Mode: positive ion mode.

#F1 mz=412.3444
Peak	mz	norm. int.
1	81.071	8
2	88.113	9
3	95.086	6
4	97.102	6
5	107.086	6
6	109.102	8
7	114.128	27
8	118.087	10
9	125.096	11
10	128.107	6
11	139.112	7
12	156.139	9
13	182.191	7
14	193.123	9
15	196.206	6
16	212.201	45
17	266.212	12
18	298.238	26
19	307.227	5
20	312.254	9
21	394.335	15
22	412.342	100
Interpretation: Losses from the precursor: H2O to 394.335. By mass alone: 156.139 C9H18NO+, 139.112 C9H15O+, 128.107 C7H14NO+, 125.096 C8H13O+, 118.087 C5H12NO2+, 114.128 C7H16N+, 109.102 C8H13+, 107.086 C8H11+, 97.102 C7H13+, 95.086 C7H11+, 88.113 C5H14N+, 81.071 C6H9+. Observed at 455 s.

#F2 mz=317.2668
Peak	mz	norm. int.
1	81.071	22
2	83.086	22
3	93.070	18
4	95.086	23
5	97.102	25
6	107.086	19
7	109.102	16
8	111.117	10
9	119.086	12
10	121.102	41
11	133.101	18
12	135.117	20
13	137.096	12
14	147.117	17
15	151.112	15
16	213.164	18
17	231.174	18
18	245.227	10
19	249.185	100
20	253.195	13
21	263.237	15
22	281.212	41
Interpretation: By mass alone: 111.117 C8H15+, 109.102 C8H13+, 107.086 C8H11+, 97.102 C7H13+, 95.086 C7H11+, 93.070 C7H9+, 83.086 C6H11+, 81.071 C6H9+. Observed at 462 s.

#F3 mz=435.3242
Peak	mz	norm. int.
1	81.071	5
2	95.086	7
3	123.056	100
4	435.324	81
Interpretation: By mass alone: 123.056 C6H7N2O+, 95.086 C7H11+, 81.071 C6H9+. Observed at 466 s.

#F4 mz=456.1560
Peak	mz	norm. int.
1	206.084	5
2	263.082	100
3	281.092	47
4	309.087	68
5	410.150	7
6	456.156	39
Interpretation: Ion C26H22N3O5+, likely [M+H]+ of C26H21N3O5; structure open. Confidence 0.90. Observed at 460 s.
Structure candidates for C26H21N3O5 [M+H]+, most likely first: O=C(NC(Cc1ccccc1)C(=O)O)c1cc2c([nH]c3ccccc32)c(-c2ccc(CO)o2)n1 (in silico), p=0.21; none of these, p=0.79
Peak formulas, by exact mass: 263.082: C16H11N2O2+; 281.092: C16H13N2O3+; 309.087: C17H13N2O4+; 410.150: C25H20N3O3+; 456.156: precursor

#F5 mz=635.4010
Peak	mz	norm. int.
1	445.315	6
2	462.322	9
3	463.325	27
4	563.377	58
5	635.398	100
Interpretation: Ion formula probably C30H60NaO12+. This ion alone may not settle the call. Confidence 0.69. Observed at 464 s.
Peak formulas, by exact mass: 563.377: C27H56NaO10+; 635.398: precursor

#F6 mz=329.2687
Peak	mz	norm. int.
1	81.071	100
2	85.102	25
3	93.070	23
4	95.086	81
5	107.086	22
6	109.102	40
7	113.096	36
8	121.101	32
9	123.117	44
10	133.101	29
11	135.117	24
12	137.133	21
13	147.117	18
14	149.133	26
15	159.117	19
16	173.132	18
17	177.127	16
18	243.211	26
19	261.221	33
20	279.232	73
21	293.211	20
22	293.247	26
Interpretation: A weak lead: FA 18:1;O2 methyl ester, C19H36O4, [M+H]+. Confidence 0.69. Observed at 460 s.
Peak formulas, by exact mass: 81.071: C6H9+; 85.102: C6H13+; 93.070: C7H9+; 95.086: C7H11+; 107.086: C8H11+; 109.102: C8H13+; 113.096: C7H13O+; 121.101: C9H13+; 123.117: C9H15+; 133.101: C10H13+; 135.117: C10H15+; 137.133: C10H17+; 147.117: C11H15+; 149.133: C11H17+; 159.117: C12H15+; 173.132: C13H17+; 177.127: C12H17O+; 243.211: C18H27+; 261.221: C18H29O+; 279.232: C18H31O2+; 293.247: C19H33O2+

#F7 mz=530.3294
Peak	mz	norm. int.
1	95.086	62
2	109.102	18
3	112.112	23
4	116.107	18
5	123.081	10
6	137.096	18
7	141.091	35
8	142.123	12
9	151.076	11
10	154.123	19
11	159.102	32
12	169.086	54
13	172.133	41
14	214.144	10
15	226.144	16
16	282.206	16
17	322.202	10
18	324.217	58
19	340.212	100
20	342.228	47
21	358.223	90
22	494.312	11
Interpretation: By mass alone: 159.102 C8H15O3+, 154.123 C9H16NO+, 142.123 C8H16NO+, 141.091 C8H13O2+, 137.096 C9H13O+, 123.081 C8H11O+, 116.107 C6H14NO+, 112.112 C7H14N+, 109.102 C8H13+, 95.086 C7H11+. Observed at 459 s.

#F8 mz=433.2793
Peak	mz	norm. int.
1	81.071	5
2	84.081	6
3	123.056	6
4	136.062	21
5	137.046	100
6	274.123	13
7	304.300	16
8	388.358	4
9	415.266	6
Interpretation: Ion formula probably C22H41O8+. This ion alone may not settle the call. Some main peaks are unassigned, so the spectrum may be mixed. Observed at 457 s.

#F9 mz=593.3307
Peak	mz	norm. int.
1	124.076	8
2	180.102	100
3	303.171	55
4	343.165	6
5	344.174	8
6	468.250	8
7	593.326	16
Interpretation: Likely Urobilinogen, CCC1=C(C)C(Cc2[nH]c(Cc3[nH]c(CC4NC(=O)C(C)=C4CC)c(C)c3CCC(=O)O)c(CCC(=O)O)c2C)NC1=O (C33H44N4O6, [M+H]+). Likely class: Tetrapyrroles and derivatives. Confidence 0.71. Observed at 456 s.
Structure candidates for C33H44N4O6 [M+H]+, most likely first: Urobilinogen, CCC1=C(C)C(Cc2[nH]c(Cc3[nH]c(CC4NC(=O)C(C)=C4CC)c(C)c3CCC(=O)O)c(CCC(=O)O)c2C)NC1=O, p=0.71; CCC1=C(C)C(Cc2[nH]c(Cc3[nH]c(CC4NC(=O)C(CC)=C4C)c(C)c3CCC(=O)O)c(CCC(=O)O)c2C)NC1=O, p=0.06; none of these, p=0.23
Peak formulas, by exact mass: 124.076: C7H10NO+; 180.102: C10H14NO2+; 303.171: C17H23N2O3+; 343.165: C19H23N2O4+; 468.250: C26H34N3O5+

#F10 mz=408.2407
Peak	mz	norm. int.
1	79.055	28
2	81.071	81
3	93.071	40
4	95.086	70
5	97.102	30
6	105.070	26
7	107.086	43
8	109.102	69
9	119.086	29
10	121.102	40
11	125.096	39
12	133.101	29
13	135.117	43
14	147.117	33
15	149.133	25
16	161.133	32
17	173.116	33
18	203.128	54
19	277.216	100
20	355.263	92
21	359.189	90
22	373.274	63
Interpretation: By mass alone: 161.133 C12H17+, 149.133 C11H17+, 147.117 C11H15+, 135.117 C10H15+, 133.101 C10H13+, 125.096 C8H13O+, 121.102 C9H13+, 119.086 C9H11+, 109.102 C8H13+, 107.086 C8H11+, 105.070 C8H9+, 97.102 C7H13+, 95.086 C7H11+, 93.071 C7H9+, 81.071 C6H9+, 79.055 C6H7+. Observed at 465 s.

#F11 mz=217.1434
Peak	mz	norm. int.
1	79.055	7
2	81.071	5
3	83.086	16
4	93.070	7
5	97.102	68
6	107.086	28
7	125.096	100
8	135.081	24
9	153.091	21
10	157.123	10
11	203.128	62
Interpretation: Likely Dimethyl azelate, COC(=O)CCCCCCCC(=O)OC (C11H20O4, [M+H]+). Confidence 0.71. Observed at 456 s.
Structure candidates for C11H20O4 [M+H]+, most likely first: Dimethyl azelate, COC(=O)CCCCCCCC(=O)OC, p=0.71; 10-Methoxy-10-oxodecanoic acid, COC(=O)CCCCCCCCC(=O)O, p=0.04; none of these, p=0.25
Peak formulas, by exact mass: 79.055: C6H7+; 81.071: C6H9+; 83.086: C6H11+; 93.070: C7H9+; 97.102: C7H13+; 107.086: C8H11+; 125.096: C8H13O+; 135.081: C9H11O+; 153.091: C9H13O2+; 157.123: C9H17O2+ from *CCCCCCCC(=O)OC; 203.128: C10H19O4+

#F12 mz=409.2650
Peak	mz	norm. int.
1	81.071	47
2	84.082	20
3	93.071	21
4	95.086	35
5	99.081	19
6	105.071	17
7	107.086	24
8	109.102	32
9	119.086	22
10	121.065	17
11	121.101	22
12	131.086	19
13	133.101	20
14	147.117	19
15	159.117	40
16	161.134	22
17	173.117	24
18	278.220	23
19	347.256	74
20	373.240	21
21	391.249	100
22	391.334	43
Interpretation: By mass alone: 173.117 C9H17O3+, 161.134 C12H17+, 159.117 C12H15+, 147.117 C11H15+, 133.101 C10H13+, 131.086 C10H11+, 121.101 C9H13+, 121.065 C8H9O+, 119.086 C9H11+, 109.102 C8H13+, 107.086 C8H11+, 105.071 C8H9+, 99.081 C6H11O+, 95.086 C7H11+, 93.071 C7H9+, 84.082 C5H10N+, 81.071 C6H9+. Commonly read as 84.082 (lysine or pipecolate immonium), though other structures fit. Observed at 455 s.

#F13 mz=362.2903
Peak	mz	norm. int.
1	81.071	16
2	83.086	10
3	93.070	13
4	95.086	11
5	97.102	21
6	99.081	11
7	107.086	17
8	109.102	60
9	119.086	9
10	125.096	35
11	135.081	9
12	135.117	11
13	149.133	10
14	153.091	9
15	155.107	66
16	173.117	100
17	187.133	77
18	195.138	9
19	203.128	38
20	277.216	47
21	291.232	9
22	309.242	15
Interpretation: Ion C19H40NO5+, likely [M+NH4]+ of C19H36O5; structure open. Likely class: Fatty Acyls. Confidence 0.96. Observed at 459 s.
Peak formulas, by exact mass: 81.071: C6H9+; 83.086: C6H11+; 93.070: C7H9+; 95.086: C7H11+; 97.102: C7H13+; 99.081: C6H11O+; 107.086: C8H11+; 109.102: C8H13+; 119.086: C9H11+; 125.096: C8H13O+; 135.081: C9H11O+; 135.117: C10H15+; 149.133: C11H17+; 153.091: C9H13O2+; 155.107: C9H15O2+; 173.117: C9H17O3+; 187.133: C10H19O3+; 195.138: C12H19O2+; 203.128: C10H19O4+; 277.216: C18H29O2+; 291.232: C19H31O2+; 309.242: C19H33O3+

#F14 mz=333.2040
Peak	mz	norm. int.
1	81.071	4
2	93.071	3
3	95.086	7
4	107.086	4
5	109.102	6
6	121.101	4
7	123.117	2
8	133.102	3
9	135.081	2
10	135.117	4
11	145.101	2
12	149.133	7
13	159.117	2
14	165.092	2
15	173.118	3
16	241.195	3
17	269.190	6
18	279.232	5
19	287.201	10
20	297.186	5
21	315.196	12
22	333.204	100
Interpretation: Ion formula C18H30NaO4+; adduct and structure open. This ion alone may not settle the call. Confidence 0.98. Observed at 466 s.
Peak formulas, by exact mass: 81.071: C6H9+; 93.071: C7H9+; 95.086: C7H11+; 107.086: C8H11+; 109.102: C8H13+; 121.101: C9H13+; 123.117: C9H15+; 133.102: C10H13+; 135.081: C9H11O+; 135.117: C10H15+; 145.101: C11H13+; 149.133: C11H17+; 159.117: C12H15+; 165.092: C10H13O2+; 173.118: C9H17O3+; 241.195: C18H25+; 333.204: precursor

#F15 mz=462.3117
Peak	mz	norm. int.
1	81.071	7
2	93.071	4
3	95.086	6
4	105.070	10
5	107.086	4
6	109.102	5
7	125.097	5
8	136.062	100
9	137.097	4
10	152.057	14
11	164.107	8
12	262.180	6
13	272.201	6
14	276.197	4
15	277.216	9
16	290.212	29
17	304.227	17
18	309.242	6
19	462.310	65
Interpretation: By mass alone: 164.107 C10H14NO+, 136.062 C5H6N5+, 109.102 C8H13+, 105.070 C8H9+, 95.086 C7H11+, 81.071 C6H9+. Commonly read as 136.062 (protonated adenine), though other structures fit. Observed at 455 s.

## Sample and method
Species: Mus musculus
Instrument: Q Exactive
Study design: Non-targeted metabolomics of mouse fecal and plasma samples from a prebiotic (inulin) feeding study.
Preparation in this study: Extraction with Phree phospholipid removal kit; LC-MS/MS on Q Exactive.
Material: feces
Treatment: inulin prebiotic
Extract: Phree phospholipid removal kit
Project: Plasma and Fecal Samples
Tags: metabolomics, plasma
Accession: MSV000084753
